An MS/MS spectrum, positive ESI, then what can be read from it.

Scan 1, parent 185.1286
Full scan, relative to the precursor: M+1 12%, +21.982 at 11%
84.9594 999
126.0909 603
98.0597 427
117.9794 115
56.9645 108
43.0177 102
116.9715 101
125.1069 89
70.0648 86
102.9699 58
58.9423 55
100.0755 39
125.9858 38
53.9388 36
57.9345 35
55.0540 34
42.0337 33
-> Tentative composition C9H17N2O2+. Much of the strong signal is not assigned to this ion. tR 5.9 min. Collision energy 35.

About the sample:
Organism or sample type: Homo sapiens
Mass spectrometer: Thermo Orbitrap Fusion Lumos Tribrid
Method: reversed-phase positive
Clinical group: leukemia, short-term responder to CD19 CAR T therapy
Treatment: CD19 CAR T cell therapy
Material: bone marrow serum
Time: day 28 after CAR T infusion
Sample: sample source: Bone marrow serum
Study: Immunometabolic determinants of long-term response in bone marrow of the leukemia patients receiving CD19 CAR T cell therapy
